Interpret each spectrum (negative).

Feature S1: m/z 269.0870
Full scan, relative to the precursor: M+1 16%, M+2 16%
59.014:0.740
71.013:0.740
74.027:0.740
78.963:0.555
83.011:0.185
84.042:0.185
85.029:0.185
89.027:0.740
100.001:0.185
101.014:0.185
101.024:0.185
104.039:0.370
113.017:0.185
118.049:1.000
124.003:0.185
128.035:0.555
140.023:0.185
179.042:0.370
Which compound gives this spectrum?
Ion formula C9H17O9-; adduct and structure open. This scan alone may not settle the call. Much of the strong signal is not assigned to this ion. RT = 372 s

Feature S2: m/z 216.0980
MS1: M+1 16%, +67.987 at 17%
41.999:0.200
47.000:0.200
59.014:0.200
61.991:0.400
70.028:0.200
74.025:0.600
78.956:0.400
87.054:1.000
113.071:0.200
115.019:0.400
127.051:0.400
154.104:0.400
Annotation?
Ion formula C8H14N3O4-; adduct and structure open. This scan alone may not settle the call. RT = 372 s

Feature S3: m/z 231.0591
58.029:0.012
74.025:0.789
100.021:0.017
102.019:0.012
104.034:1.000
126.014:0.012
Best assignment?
By mass alone: 104.034 C3H6NO3-, 74.025 C2H4NO2-. RT = 373 s

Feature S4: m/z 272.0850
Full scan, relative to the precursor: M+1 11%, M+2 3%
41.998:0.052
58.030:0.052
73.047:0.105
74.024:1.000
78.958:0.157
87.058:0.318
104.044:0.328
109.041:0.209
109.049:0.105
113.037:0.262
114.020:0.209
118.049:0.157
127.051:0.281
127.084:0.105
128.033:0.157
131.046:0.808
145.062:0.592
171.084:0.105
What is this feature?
By mass alone: 114.020 C4H4NO3-, 109.049 C3H9O4-, 74.024 C2H4NO2-, 58.030 C2H4NO-. RT = 373 s

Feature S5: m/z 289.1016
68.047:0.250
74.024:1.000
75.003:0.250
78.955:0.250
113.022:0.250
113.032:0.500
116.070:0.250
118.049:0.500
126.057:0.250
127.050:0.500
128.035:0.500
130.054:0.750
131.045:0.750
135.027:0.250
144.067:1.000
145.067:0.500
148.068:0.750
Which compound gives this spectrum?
Neutral losses: C6H10O5 to 127.050. By mass alone: 144.067 C6H10NO3-, 128.035 C5H6NO3-, 126.057 C6H8NO2-, 74.024 C2H4NO2-. RT = 373 s

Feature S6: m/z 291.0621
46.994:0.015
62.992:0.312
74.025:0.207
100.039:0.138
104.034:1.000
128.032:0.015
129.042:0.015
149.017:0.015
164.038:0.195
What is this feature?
By mass alone: 104.034 C3H6NO3-, 74.025 C2H4NO2-. RT = 373 s

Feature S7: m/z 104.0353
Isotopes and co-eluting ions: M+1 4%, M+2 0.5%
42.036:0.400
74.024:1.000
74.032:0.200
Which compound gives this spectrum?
C3H6NO3-; most likely C3H7NO3 as [M-H]-. No structure assigned. (p = 0.98). RT = 373 s.
Candidates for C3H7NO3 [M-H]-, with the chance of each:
SERINE, NC(CO)C(=O)O: 0.39
something else: 0.61
Peak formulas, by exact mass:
74.024: C2H4NO2- loss of CH2O
42.036: C2H4N- loss of CH2O3

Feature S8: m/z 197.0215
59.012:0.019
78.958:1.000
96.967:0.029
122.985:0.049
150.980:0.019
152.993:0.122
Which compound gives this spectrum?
Ion formula probably C5H10O6P-. (p = 0.53). RT = 373 s.
Peak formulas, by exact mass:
122.985: C2H4O4P- loss of C3H6O2
78.958: O3P-

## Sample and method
Organism or sample type: Homo sapiens
MS platform: ABI Sciex 6600 TripleTOF
Genotype: wild type
Strain: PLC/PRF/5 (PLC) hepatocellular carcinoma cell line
Material: Cultured cells
This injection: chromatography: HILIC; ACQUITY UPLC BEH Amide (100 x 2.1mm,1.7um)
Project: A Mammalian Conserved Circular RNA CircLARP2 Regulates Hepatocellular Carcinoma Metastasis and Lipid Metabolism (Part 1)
